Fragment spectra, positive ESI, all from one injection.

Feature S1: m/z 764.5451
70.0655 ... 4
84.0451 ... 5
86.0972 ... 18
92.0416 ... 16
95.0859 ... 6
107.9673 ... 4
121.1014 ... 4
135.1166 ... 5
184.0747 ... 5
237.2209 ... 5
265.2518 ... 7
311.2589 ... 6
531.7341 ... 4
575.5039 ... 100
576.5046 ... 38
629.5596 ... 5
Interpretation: Tentative composition C40H79NO10P+. Likely class: Glycerophospholipids. Confidence 0.86. Observed at 1481 s.
Peak assignments: 575.5039 = C37H67O4+ | 311.2589 = C19H35O3+ | 184.0747 = C5H15NO4P+ | 135.1166 = C10H15+ | 121.1014 = C9H13+ | 95.0859 = C7H11+

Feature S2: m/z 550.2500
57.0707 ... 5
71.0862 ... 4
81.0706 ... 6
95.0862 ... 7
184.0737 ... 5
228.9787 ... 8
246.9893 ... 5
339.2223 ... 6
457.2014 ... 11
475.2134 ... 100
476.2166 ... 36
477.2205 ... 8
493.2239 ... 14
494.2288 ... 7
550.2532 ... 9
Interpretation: Small ions: 95.0862 C7H11+, 81.0706 C6H9+, 57.0707 C4H9+. Observed at 1430 s.

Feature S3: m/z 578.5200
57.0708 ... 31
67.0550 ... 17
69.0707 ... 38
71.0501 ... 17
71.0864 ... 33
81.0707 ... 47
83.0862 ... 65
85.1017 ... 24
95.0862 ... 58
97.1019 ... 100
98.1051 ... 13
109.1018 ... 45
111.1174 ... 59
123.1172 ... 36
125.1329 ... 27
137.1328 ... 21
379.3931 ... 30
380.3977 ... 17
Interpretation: Small ions: 137.1328 C10H17+, 125.1329 C9H17+, 123.1172 C9H15+, 111.1174 C8H15+, 109.1018 C8H13+, 97.1019 C7H13+, 95.0862 C7H11+, 85.1017 C6H13+, 83.0862 C6H11+, 81.0707 C6H9+, 71.0864 C5H11+, 71.0501 C4H7O+, 69.0707 C5H9+, 67.0550 C5H7+, 57.0708 C4H9+. Observed at 1445 s.

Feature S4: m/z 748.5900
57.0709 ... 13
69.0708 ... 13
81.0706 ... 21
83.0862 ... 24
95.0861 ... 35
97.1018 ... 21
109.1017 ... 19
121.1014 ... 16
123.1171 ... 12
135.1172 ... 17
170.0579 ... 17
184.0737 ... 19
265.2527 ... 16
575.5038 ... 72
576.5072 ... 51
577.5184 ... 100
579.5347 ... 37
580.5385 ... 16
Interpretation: Small ions: 135.1172 C10H15+, 123.1171 C9H15+, 121.1014 C9H13+, 109.1017 C8H13+, 97.1018 C7H13+, 95.0861 C7H11+, 83.0862 C6H11+, 81.0706 C6H9+, 69.0708 C5H9+, 57.0709 C4H9+. Observed at 1434 s.

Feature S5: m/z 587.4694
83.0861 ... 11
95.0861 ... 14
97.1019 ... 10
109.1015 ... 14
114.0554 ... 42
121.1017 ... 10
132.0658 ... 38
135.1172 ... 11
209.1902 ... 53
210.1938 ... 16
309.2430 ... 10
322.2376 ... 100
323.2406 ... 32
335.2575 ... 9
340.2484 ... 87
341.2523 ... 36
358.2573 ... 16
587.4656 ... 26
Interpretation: Small ions: 135.1172 C10H15+, 132.0658 C5H10NO3+, 121.1017 C9H13+, 114.0554 C5H8NO2+, 109.1015 C8H13+, 97.1019 C7H13+, 95.0861 C7H11+, 83.0861 C6H11+. Observed at 1431 s.

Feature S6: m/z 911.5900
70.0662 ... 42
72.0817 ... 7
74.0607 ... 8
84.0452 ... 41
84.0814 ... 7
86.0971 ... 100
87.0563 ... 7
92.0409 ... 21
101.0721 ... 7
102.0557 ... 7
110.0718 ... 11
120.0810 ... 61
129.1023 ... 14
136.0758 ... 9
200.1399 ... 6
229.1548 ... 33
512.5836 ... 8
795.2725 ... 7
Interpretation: Small ions: 120.0810 C8H10N+, 110.0718 C5H8N3+, 102.0557 C4H8NO2+, 101.0721 C4H9N2O+, 87.0563 C3H7N2O+, 86.0971 C5H12N+, 84.0814 C5H10N+, 84.0452 C4H6NO+, 74.0607 C3H8NO+, 72.0817 C4H10N+, 70.0662 C4H8N+. Observed at 1477 s.

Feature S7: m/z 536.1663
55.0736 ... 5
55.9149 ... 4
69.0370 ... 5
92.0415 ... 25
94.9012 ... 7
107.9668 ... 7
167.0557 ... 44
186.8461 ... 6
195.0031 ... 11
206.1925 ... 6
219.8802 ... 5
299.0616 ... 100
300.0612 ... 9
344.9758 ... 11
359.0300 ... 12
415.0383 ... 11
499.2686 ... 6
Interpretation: Likely siloxane background ion. Confidence 0.95. Observed at 1490 s.

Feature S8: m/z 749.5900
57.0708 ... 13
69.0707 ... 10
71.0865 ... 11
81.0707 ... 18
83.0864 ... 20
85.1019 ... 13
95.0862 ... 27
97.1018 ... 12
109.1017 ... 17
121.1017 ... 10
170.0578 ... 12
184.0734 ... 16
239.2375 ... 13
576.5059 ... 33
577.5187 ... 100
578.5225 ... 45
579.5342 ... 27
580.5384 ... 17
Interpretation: Small ions: 121.1017 C9H13+, 109.1017 C8H13+, 97.1018 C7H13+, 95.0862 C7H11+, 85.1019 C6H13+, 83.0864 C6H11+, 81.0707 C6H9+, 71.0865 C5H11+, 69.0707 C5H9+, 57.0708 C4H9+. Observed at 1440 s.

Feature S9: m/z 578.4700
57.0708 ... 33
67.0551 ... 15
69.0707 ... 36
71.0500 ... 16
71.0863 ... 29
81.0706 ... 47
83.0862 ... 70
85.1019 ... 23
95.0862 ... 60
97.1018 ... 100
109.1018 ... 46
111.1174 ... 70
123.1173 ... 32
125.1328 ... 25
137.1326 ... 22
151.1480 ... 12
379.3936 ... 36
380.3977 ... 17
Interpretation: [M+H]+ of C32H64O8; a weak lead is CC(O)CCCCCCCCCCCCCCCCCCCCCC(O)CCOC1OC(CO)C(O)C(O)C1O or something close to it. What was isolated is the M+1 isotope of that ion. Confidence 0.54. Observed at 1429 s.

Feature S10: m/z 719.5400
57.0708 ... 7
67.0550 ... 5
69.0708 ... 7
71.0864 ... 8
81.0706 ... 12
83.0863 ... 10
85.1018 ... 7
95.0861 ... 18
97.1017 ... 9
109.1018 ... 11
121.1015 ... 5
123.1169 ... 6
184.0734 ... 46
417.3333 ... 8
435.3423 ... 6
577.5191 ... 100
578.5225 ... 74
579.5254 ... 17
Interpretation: Tentative composition C39H77NO8P+. What was isolated is the M+1 isotope of that ion. Confidence 0.81. Observed at 1415 s.

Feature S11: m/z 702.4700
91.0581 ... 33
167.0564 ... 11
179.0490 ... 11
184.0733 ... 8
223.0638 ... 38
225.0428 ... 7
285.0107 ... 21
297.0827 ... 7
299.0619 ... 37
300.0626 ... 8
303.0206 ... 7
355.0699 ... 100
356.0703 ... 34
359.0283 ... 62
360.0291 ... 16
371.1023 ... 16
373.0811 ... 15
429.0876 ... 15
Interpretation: Likely siloxane background ion. Confidence 0.95. Observed at 1448 s.

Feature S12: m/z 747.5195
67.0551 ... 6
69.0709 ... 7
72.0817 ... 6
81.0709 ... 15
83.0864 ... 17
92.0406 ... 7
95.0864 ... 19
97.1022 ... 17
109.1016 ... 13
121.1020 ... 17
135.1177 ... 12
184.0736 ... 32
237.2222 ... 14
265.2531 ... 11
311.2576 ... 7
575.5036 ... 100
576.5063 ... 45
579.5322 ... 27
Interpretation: Small ions: 135.1177 C10H15+, 121.1020 C9H13+, 109.1016 C8H13+, 97.1022 C7H13+, 95.0864 C7H11+, 83.0864 C6H11+, 81.0709 C6H9+, 72.0817 C4H10N+, 69.0709 C5H9+, 67.0551 C5H7+. Observed at 1465 s.

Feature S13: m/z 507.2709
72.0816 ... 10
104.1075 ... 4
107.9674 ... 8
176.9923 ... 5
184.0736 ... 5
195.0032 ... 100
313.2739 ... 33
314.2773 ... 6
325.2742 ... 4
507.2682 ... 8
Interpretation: Likely the lipid LPG 16:0 (C22H45O9P, [M+Na]+). Confidence 0.83. Observed at 1476 s.
Peak assignments: 507.2682 = precursor | 313.2739 = C19H37O3+ | 195.0032 = C3H9NaO6P+ | 176.9923 = C3H7NaO5P+

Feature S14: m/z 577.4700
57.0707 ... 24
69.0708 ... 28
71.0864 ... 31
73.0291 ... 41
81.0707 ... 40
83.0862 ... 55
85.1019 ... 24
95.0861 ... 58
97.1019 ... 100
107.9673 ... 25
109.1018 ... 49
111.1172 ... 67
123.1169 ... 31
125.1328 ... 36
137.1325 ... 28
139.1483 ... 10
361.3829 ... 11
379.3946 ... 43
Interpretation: [M+H]+ of C32H64O8; a weak lead is CC(O)CCCCCCCCCCCCCCCCCCCCCC(O)CCOC1OC(CO)C(O)C(O)C1O or something close to it. Confidence 0.51. Observed at 1476 s.
Peak assignments: 379.3946 = C26H51O+ | 139.1483 = C10H19+ | 137.1325 = C10H17+ | 125.1328 = C9H17+ | 123.1169 = C9H15+ | 111.1172 = C8H15+ | 109.1018 = C8H13+ | 97.1019 = C7H13+ | 95.0861 = C7H11+ | 85.1019 = C6H13+ | 83.0862 = C6H11+ | 81.0707 = C6H9+ | 73.0291 = C3H5O2+ | 71.0864 = C5H11+ | 69.0708 = C5H9+ | 57.0707 = C4H9+

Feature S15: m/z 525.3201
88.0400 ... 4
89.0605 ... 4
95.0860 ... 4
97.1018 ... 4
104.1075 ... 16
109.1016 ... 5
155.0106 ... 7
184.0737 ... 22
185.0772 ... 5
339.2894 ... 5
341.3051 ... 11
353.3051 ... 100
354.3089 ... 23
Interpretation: Tentatively the lipid LPG 19:1 (C25H49O9P, [M+H]+). Confidence 0.56. Observed at 1448 s.
Peak assignments: 353.3051 = C22H41O3+ | 341.3051 = C21H41O3+ | 339.2894 = C21H39O3+ | 184.0737 = C9H12O4+• | 155.0106 = C3H8O5P+ | 109.1016 = C8H13+ | 97.1018 = C7H13+ | 95.0860 = C7H11+ | 89.0605 = C4H9O2+

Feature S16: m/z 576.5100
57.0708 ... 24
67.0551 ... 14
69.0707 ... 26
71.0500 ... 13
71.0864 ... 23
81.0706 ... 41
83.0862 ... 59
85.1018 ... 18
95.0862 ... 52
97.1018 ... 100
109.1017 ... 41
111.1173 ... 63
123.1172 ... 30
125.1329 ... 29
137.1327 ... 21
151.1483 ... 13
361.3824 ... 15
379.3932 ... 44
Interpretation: Small ions: 151.1483 C11H19+, 137.1327 C10H17+, 125.1329 C9H17+, 123.1172 C9H15+, 111.1173 C8H15+, 109.1017 C8H13+, 97.1018 C7H13+, 95.0862 C7H11+, 85.1018 C6H13+, 83.0862 C6H11+, 81.0706 C6H9+, 71.0864 C5H11+, 71.0500 C4H7O+, 69.0707 C5H9+, 67.0551 C5H7+, 57.0708 C4H9+. Ranked ion formulas (unconfirmed): C35H66N3O3+ (score 0.41, explains 96%). Observed at 1411 s.

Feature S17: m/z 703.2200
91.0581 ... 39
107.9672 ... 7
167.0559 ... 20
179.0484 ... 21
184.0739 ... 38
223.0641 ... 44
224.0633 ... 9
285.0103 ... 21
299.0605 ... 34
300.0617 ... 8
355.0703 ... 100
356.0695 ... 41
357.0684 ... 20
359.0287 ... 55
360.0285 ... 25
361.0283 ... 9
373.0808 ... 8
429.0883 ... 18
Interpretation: Likely siloxane background ion. Confidence 0.95. Observed at 1461 s.

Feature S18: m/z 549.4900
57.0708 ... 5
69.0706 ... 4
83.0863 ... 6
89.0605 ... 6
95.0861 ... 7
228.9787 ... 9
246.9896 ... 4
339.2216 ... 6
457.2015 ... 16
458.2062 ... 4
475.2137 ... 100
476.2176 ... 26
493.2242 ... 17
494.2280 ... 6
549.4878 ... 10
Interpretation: Tentative composition C35H65O4+. This scan alone may not settle the call. Some main peaks are unassigned, so the spectrum may be mixed. Observed at 1421 s.

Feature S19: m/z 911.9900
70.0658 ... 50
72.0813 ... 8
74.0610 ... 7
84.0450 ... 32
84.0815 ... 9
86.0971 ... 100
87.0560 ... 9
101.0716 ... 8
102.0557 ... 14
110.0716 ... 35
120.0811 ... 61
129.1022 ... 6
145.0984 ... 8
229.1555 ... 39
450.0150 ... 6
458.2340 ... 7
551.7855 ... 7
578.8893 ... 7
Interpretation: Small ions: 120.0811 C8H10N+, 110.0716 C5H8N3+, 102.0557 C4H8NO2+, 101.0716 C4H9N2O+, 87.0560 C3H7N2O+, 86.0971 C5H12N+, 84.0815 C5H10N+, 84.0450 C4H6NO+, 74.0610 C3H8NO+, 72.0813 C4H10N+, 70.0658 C4H8N+. Observed at 1480 s.

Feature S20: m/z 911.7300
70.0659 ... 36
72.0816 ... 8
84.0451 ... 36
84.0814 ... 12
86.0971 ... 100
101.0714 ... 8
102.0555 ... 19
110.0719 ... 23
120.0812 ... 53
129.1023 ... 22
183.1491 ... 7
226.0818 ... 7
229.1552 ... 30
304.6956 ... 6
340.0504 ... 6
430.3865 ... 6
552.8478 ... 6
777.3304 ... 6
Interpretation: Small ions: 120.0812 C8H10N+, 102.0555 C4H8NO2+, 101.0714 C4H9N2O+, 86.0971 C5H12N+, 84.0814 C5H10N+, 84.0451 C4H6NO+, 72.0816 C4H10N+, 70.0659 C4H8N+. Observed at 1479 s.

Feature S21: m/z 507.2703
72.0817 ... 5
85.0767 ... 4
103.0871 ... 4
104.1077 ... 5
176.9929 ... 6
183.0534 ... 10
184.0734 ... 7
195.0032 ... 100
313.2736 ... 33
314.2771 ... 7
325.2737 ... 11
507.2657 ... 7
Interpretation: Likely the lipid LPG 16:0 (C22H45O9P, [M+Na]+). Confidence 0.82. Observed at 1437 s.
Peak assignments: 507.2657 = precursor | 313.2736 = C19H37O3+ | 195.0032 = C3H9NaO6P+ | 176.9929 = C3H7NaO5P+

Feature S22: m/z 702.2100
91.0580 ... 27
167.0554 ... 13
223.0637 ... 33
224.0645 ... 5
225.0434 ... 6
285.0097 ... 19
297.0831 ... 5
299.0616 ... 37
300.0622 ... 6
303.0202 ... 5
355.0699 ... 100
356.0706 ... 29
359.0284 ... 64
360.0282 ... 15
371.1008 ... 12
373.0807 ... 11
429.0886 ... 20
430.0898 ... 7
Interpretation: Likely siloxane background ion. Confidence 0.95. Observed at 1428 s.

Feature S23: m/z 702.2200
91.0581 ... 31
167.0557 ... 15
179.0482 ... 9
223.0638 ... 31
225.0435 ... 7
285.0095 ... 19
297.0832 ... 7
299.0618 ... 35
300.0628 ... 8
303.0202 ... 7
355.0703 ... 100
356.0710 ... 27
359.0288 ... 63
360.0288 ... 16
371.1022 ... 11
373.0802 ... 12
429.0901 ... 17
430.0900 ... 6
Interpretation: Likely siloxane background ion. Confidence 0.95. Observed at 1443 s.

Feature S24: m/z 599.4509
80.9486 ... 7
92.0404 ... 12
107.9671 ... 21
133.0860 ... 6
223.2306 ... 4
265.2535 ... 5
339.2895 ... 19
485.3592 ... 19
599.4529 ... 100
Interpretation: Ion formula C32H64NaO8+; adduct and structure open. Another ion of the same compound would help confirm this. Observed at 1466 s.

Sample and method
Source: Nostoc punctiforme
Mass spectrometer: Q Exactive
Preparation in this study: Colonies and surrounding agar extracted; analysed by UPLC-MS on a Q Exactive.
Extract: colony and surrounding agar
Strain: ATCC 29133 (PCC 73102)
Genotype: wild type
Data set: Nostoc punctiforme ATCC 29133
Accession: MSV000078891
